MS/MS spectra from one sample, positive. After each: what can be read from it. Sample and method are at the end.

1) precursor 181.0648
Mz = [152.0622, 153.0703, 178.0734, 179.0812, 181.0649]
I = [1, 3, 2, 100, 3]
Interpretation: C13H9O+; most likely C13H8O as [M+H]+. No structure assigned. Much of the strong signal is not assigned to this ion. The spectrum may be mixed. Observed at 8.7 min. CE 55.

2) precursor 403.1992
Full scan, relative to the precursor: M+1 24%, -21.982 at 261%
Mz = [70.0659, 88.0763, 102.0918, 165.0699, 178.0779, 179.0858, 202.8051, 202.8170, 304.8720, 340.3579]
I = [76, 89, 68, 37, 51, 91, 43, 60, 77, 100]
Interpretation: C23H28N2NaO3+; most likely C23H28N2O3 as [M+Na]+. No structure assigned. Class: Fluorenes. Another ion of the same compound would help confirm this. Estimated probability 0.87. Observed at 8.9 min. CE 55.
Assigned peaks: m/z 70.0659 C4H8N+; m/z 88.0763 C4H10NO+; m/z 102.0918 C5H12NO+; m/z 165.0699 C13H9+; m/z 178.0779 C14H10+•; m/z 179.0858 C14H11+

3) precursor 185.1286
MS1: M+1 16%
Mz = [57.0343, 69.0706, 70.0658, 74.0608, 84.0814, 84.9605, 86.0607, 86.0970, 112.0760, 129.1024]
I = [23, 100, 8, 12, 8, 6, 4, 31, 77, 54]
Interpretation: C9H17N2O2+; most likely C9H16N2O2 as [M+H]+. No structure assigned. Estimated probability 0.75. Observed at 8.7 min. CE 55.
Assigned peaks: m/z 57.0343 C3H5O+; m/z 69.0706 C5H9+; m/z 70.0658 C4H8N+; m/z 74.0608 C3H8NO+; m/z 84.0814 C5H10N+; m/z 86.0970 C5H12N+ (C4H5NO2 lost); m/z 112.0760 C6H10NO+ (C3H7NO lost); m/z 129.1024 C6H13N2O+ (C3H4O lost)

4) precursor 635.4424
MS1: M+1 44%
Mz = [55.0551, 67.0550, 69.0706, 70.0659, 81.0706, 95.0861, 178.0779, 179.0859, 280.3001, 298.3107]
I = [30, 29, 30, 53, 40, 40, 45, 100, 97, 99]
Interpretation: By mass alone: 95.0861 C7H11+, 81.0706 C6H9+, 70.0659 C4H8N+, 69.0706 C5H9+, 67.0550 C5H7+. Often a marker: 70.0659 (proline immonium); isomers are possible. Observed at 8.7 min. CE 55.

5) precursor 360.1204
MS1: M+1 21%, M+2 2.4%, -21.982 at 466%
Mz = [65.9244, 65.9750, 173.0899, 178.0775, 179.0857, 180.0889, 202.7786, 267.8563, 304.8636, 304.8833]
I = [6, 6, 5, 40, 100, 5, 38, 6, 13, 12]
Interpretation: The ion is C20H19NNaO4+. Another ion of the same compound would help confirm this. Observed at 8.7 min. CE 55.

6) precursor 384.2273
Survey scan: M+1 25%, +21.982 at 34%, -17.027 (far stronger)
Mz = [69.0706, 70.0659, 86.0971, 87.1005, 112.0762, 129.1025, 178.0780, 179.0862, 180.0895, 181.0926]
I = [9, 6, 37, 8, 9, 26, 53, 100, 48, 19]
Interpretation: Ion formula probably C22H30N3O3+. Another ion of the same compound would help confirm this. Estimated probability 0.63. Observed at 8.8 min. CE 55.
Assigned peaks: m/z 69.0706 C5H9+; m/z 70.0659 C4H8N+; m/z 86.0971 C5H12N+; m/z 112.0762 C6H10NO+; m/z 129.1025 C6H13N2O+; m/z 178.0780 C14H10+•; m/z 179.0862 C14H11+

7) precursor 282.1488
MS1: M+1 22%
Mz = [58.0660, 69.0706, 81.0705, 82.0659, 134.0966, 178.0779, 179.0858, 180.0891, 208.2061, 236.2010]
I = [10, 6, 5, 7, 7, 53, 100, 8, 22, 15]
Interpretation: C18H20NO2+; most likely C18H16O2 as [M+NH4]+. No structure assigned. Estimated probability 0.71. Observed at 8.9 min. CE 55.
Chance of each structure: 9H-fluoren-9-ylmethyl 2-methylprop-2-enoate, C=C(C)C(=O)OCC1c2ccccc2-c2ccccc21 as [M+NH4]+: 0.21; 9H-fluoren-1-ylmethyl 2-methylprop-2-enoate, C=C(C)C(=O)OCc1cccc2c1Cc1ccccc1-2 as [M+NH4]+: 0.07; C=C(C)C(=O)OC1Cc2ccccc2-c2ccccc21 as [M+NH4]+ (in silico): 0.06; 9H-fluoren-9-ylmethyl 4-aminobutanoate, NCCCC(=O)OCC1c2ccccc2-c2ccccc21 as [M+H]+: 0.05; (9-methylfluoren-9-yl) 2-methylprop-2-enoate, C=C(C)C(=O)OC1(C)c2ccccc2-c2ccccc21 as [M+NH4]+: 0.04; not listed: 0.57
Assigned peaks: m/z 69.0706 C5H9+; m/z 81.0705 C6H9+; m/z 178.0779 C14H10+•; m/z 179.0858 C14H11+

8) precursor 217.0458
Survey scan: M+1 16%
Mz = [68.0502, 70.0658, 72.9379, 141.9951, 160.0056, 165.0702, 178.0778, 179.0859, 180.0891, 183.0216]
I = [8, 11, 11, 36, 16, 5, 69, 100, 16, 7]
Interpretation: Not annotated. Observed at 8.8 min. CE 55.

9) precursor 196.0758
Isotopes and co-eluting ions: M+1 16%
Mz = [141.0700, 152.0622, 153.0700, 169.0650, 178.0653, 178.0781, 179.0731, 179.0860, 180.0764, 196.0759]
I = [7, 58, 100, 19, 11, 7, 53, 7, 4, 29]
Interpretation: C13H10NO+; most likely C13H9NO as [M+H]+. No structure assigned. Estimated probability 0.82. Observed at 8.8 min. CE 55.
Chance of each structure for C13H9NO [M+H]+: N-fluoren-9-ylidenehydroxylamine, ON=C1c2ccccc2-c2ccccc21: 0.13; 4-phenylbenzonitrile oxide, [O-][N+]#Cc1ccc(-c2ccccc2)cc1: 0.10; not listed: 0.77
Assigned peaks: m/z 141.0700 C11H9+ (C2HNO lost); m/z 152.0622 C12H8+•; m/z 153.0700 C12H9+ (HNCO lost); m/z 169.0650 C12H9O+ (HCN lost); m/z 178.0653 C13H8N+ (H2O lost); m/z 179.0731 C13H9N+•; m/z 196.0759 C13H10NO+ (precursor)

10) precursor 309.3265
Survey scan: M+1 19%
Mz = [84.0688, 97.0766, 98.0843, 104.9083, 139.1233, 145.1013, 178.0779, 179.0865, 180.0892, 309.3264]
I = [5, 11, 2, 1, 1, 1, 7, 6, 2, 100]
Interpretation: C20H41N2+; most likely C20H40N2 as [M+H]+. No structure assigned. Estimated probability 0.81. Observed at 9.0 min. CE 55.
Chance of each structure for C20H40N2 [M+H]+: 2-heptadecyl-4,5-dihydro-1H-imidazole, CCCCCCCCCCCCCCCCCC1=NCCN1: 0.48; not listed: 0.52
Assigned peaks: m/z 97.0766 C5H9N2+; m/z 139.1233 C8H15N2+; m/z 309.3264 C20H41N2+ (precursor)

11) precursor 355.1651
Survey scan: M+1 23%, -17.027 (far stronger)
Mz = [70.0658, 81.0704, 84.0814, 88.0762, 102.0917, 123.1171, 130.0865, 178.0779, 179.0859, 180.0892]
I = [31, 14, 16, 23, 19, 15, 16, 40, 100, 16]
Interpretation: C20H23N2O4+; most likely C20H22N2O4 as [M+H]+. No structure assigned. Class: Fluorenes. Estimated probability 0.82. Observed at 8.7 min. CE 55.
Chance of each structure for C20H19NO4 [M+NH4]+: Fmoc-Pro-OH, O=C(O)C1CCCN1C(=O)OCC1c2ccccc2-c2ccccc21: 0.12; not listed: 0.88
Assigned peaks: m/z 70.0658 C4H8N+; m/z 81.0704 C6H9+; m/z 84.0814 C5H10N+; m/z 88.0762 C4H10NO+; m/z 102.0917 C5H12NO+; m/z 123.1171 C9H15+; m/z 130.0865 C6H12NO2+; m/z 178.0779 C14H10+•; m/z 179.0859 C14H11+

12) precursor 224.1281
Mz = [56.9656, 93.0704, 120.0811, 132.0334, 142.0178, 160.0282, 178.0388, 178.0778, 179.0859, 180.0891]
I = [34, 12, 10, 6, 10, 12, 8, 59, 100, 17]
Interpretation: Ion formula probably C12H18NO3+. The call may need more than this one scan. Much of the strong signal is not assigned to this ion. The spectrum may be mixed. Observed at 8.9 min. CE 55.

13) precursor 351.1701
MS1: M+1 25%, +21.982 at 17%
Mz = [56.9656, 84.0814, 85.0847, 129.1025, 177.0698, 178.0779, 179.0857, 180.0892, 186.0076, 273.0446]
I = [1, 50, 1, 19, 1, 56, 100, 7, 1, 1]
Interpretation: C21H23N2O3+; most likely C21H22N2O3 as [M+H]+. No structure assigned. Estimated probability 0.79. Observed at 8.7 min. CE 55.
Chance of each structure: 9H-fluoren-9-ylmethyl N-[(3S)-2-oxoazepan-3-yl]carbamate, O=C(NC1CCCCNC1=O)OCC1c2ccccc2-c2ccccc21 as [M+H]+: 0.43; Fmoc-Lys-OH, NCCCCC(NC(=O)OCC1c2ccccc2-c2ccccc21)C(=O)O as [M+H-H2O]+: 0.16; not listed: 0.41
Assigned peaks: m/z 84.0814 C5H10N+; m/z 129.1025 C6H13N2O+; m/z 178.0779 C14H10+•; m/z 179.0857 C14H11+

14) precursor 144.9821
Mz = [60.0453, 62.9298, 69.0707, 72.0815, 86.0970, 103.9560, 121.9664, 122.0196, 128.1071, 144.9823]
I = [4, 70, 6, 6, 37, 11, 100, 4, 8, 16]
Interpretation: Likely inorganic or metal-containing ion. This scan alone may not settle the call. Estimated probability 0.78. Observed at 8.7 min. CE 55.

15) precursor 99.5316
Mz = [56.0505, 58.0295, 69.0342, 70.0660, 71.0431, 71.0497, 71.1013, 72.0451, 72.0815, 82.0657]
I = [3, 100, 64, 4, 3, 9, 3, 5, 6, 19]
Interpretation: Unknown. The spectrum may be mixed. Observed at 8.7 min. CE 55.

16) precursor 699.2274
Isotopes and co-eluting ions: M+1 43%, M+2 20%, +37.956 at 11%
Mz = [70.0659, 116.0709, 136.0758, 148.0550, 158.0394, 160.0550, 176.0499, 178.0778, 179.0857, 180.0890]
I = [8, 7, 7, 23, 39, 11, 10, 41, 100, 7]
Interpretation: By mass alone: 116.0709 C5H10NO2+, 70.0659 C4H8N+. Observed at 8.8 min. CE 55.

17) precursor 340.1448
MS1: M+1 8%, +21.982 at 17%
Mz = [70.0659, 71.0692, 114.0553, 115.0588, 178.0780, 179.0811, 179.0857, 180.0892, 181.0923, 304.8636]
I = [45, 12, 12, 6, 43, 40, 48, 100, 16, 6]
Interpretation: By mass alone: 114.0553 C5H8NO2+, 70.0659 C4H8N+. Often a marker: 70.0659 (proline immonium); isomers are possible. Observed at 8.7 min. CE 55.

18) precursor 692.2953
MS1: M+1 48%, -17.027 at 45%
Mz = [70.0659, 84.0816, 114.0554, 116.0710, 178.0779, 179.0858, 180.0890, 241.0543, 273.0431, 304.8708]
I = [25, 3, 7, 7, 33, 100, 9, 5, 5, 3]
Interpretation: Ion formula probably C40H42N3O8+. Another ion of the same compound would help confirm this. Estimated probability 0.61. Observed at 8.7 min. CE 55.
Assigned peaks: m/z 70.0659 C4H8N+; m/z 114.0554 C5H8NO2+; m/z 116.0710 C5H10NO2+; m/z 178.0779 C14H10+•; m/z 179.0858 C14H11+

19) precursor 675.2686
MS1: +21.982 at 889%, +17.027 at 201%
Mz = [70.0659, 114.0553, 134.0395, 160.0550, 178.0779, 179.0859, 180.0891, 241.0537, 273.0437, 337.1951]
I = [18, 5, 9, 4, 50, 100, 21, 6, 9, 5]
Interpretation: Ion formula probably C40H39N2O8+. Another ion of the same compound would help confirm this. Estimated probability 0.63. Observed at 8.7 min. CE 55.
Assigned peaks: m/z 70.0659 C4H8N+; m/z 114.0553 C5H8NO2+; m/z 178.0779 C14H10+•; m/z 179.0859 C14H11+

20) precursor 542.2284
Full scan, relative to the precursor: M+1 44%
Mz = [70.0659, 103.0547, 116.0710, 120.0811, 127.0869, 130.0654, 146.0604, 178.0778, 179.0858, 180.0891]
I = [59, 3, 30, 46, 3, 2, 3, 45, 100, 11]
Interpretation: [M+H]+ of C31H31N3O6; a weak lead is O=C(NC(Cc1ccccc1)C(=O)NCC(=O)N1CCCC1C(=O)O)OCC1c2ccccc2-c2ccccc21 or something close to it. Class: Polypeptides. Estimated probability 0.52. Observed at 8.7 min. CE 55.
Chance of each structure for C31H31N3O6 [M+H]+: O=C(NC(Cc1ccccc1)C(=O)NCC(=O)N1CCCC1C(=O)O)OCC1c2ccccc2-c2ccccc21: 0.21; O=C(CNC(=O)OCC1c2ccccc2-c2ccccc21)NC(Cc1ccccc1)C(=O)N1CCCC1C(=O)O: 0.08; not listed: 0.71
Assigned peaks: m/z 70.0659 C4H8N+; m/z 116.0710 C5H10NO2+; m/z 120.0811 C8H10N+; m/z 178.0778 C14H10+•; m/z 179.0858 C14H11+

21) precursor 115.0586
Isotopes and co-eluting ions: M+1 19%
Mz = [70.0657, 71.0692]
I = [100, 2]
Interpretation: C5H8NO2+; most likely C5H7NO2 as [M+H]+. No structure assigned. The selected precursor is its M+1 isotope peak. Estimated probability 0.88. Observed at 8.7 min. CE 55.

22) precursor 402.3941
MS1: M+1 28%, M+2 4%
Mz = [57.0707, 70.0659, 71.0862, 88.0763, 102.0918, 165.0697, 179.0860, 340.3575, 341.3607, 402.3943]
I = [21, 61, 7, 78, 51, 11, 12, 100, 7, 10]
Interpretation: The ion is C24H52NO3+. Class: Organonitrogen compounds. Estimated probability 1.00. Observed at 8.9 min. CE 55.
Assigned peaks: m/z 57.0707 C4H9+; m/z 70.0659 C4H8N+; m/z 71.0862 C5H11+; m/z 88.0763 C4H10NO+; m/z 102.0918 C5H12NO+; m/z 402.3943 C24H52NO3+ (precursor)

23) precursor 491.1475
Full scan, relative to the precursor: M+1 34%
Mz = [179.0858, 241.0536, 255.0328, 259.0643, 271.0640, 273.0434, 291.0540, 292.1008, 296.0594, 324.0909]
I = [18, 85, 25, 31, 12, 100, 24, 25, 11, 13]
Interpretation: No confident match or formula. Observed at 8.7 min. CE 55.

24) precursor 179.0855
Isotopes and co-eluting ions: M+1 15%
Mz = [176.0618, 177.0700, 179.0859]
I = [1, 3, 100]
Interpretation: The ion is C14H11+. May be an in-source fragment. Observed at 8.7 min. CE 55.

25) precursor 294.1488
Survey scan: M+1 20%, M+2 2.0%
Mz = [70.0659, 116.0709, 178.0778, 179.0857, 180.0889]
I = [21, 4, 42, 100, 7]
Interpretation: Tentatively 9H-fluoren-9-ylmethyl pyrrolidine-2-carboxylate, O=C(OCC1c2ccccc2-c2ccccc21)C1CCCN1 (C19H19NO2, [M+H]+). Estimated probability 0.51. Observed at 8.8 min. CE 55.
Chance of each structure for C19H19NO2 [M+H]+: 9H-fluoren-9-ylmethyl pyrrolidine-2-carboxylate, O=C(OCC1c2ccccc2-c2ccccc21)C1CCCN1: 0.51; not listed: 0.49
Assigned peaks: m/z 70.0659 C4H8N+; m/z 178.0778 C14H10+•; m/z 179.0857 C14H11+

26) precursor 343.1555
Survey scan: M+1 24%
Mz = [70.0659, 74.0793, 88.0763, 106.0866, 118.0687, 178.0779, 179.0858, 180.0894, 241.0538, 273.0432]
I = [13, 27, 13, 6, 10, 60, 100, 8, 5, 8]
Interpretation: By mass alone: 106.0866 C4H12NO2+, 88.0763 C4H10NO+, 70.0659 C4H8N+. Observed at 8.7 min. CE 55.

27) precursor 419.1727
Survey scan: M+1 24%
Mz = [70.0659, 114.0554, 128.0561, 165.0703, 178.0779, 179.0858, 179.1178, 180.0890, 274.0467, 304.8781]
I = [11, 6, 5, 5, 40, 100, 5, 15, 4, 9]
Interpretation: C23H28KN2O3+; most likely C23H28N2O3 as [M+K]+. No structure assigned. Another ion of the same compound would help confirm this. Estimated probability 0.71. Observed at 8.8 min. CE 55.
Assigned peaks: m/z 70.0659 C4H8N+; m/z 114.0554 C5H8NO2+; m/z 165.0703 C13H9+; m/z 178.0779 C14H10+•; m/z 179.0858 C14H11+; m/z 179.1178 C10H15N2O+

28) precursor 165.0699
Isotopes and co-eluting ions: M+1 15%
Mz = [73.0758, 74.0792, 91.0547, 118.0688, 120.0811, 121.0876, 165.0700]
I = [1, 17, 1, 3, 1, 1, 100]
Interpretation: Ion formula probably C13H9+. May be an in-source fragment. Observed at 8.7 min. CE 55.

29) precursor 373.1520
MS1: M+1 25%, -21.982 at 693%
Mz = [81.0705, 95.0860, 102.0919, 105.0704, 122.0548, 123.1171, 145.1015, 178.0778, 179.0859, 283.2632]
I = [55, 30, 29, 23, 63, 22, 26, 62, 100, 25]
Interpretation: Ion formula probably C21H22N2NaO3+. Another ion of the same compound would help confirm this. Estimated probability 0.71. Observed at 8.9 min. CE 55.
Assigned peaks: m/z 81.0705 C6H9+; m/z 95.0860 C7H11+; m/z 102.0919 C5H12NO+; m/z 105.0704 C8H9+; m/z 123.1171 C9H15+; m/z 145.1015 C11H13+; m/z 178.0778 C14H10+•; m/z 179.0859 C14H11+

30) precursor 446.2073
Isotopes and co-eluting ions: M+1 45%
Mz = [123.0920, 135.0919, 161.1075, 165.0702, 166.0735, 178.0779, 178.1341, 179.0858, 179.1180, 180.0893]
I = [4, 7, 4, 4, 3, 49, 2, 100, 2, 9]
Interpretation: Ion formula probably C26H28N3O4+. Estimated probability 0.70. Observed at 8.7 min. CE 55.
Assigned peaks: m/z 135.0919 C8H11N2+; m/z 161.1075 C10H13N2+; m/z 165.0702 C13H9+; m/z 178.0779 C14H10+•; m/z 179.0858 C14H11+

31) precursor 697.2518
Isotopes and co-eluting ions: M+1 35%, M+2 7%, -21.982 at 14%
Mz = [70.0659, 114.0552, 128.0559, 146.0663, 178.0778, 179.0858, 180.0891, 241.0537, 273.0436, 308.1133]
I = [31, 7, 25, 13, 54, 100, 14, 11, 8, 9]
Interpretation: Ion formula probably C40H38N2NaO8+. Estimated probability 0.78. Observed at 8.7 min. CE 55.
Chance of each structure for C20H19NO4 [2M+Na]+: Fmoc-Pro-OH, O=C(O)C1CCCN1C(=O)OCC1c2ccccc2-c2ccccc21: 0.30; 2-(9H-fluoren-9-ylmethoxycarbonylamino)pent-4-enoic acid, C=CCC(NC(=O)OCC1c2ccccc2-c2ccccc21)C(=O)O: 0.06; C=CCN(CC(=O)O)C(=O)OCC1c2ccccc2-c2ccccc21: 0.04; not listed: 0.60
Assigned peaks: m/z 70.0659 C4H8N+; m/z 114.0552 C5H8NO2+; m/z 178.0778 C14H10+•; m/z 179.0858 C14H11+; m/z 308.1133 C15H18NO6+

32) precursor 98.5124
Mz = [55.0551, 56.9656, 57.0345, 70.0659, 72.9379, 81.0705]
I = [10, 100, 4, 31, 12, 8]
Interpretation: Not annotated. Observed at 8.7 min. CE 55.

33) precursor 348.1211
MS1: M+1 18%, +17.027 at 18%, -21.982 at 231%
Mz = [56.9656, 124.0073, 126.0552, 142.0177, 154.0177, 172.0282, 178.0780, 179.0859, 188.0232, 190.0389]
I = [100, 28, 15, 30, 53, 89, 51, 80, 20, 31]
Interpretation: C19H19NNaO4+; most likely C19H19NO4 as [M+Na]+. No structure assigned. Class: Fluorenes. Another ion of the same compound would help confirm this. Estimated probability 0.76. Observed at 9.0 min. CE 55.
Assigned peaks: m/z 126.0552 C6H8NO2+; m/z 178.0780 C14H10+•; m/z 179.0859 C14H11+; m/z 190.0389 C12H7NaO+•

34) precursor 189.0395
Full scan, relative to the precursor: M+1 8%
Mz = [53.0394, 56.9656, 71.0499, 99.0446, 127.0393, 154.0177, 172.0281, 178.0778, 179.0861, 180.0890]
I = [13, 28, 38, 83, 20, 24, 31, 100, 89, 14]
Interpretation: By mass alone: 127.0393 C6H7O3+, 99.0446 C5H7O2+, 71.0499 C4H7O+. Observed at 9.0 min. CE 55.

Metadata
Organism or sample type: Bacteroides fragilis
MS platform: Thermo Q-Exactive HF
Method: Fmoc-derivatization-LC-HRMS
Strain: ATCC 25285
Material: microbial cells
Time: 24 h
Treatment: 13C-labelled inulin tracer
Sample metadata: sample source: Bacteroides fragilis cells
Dataset: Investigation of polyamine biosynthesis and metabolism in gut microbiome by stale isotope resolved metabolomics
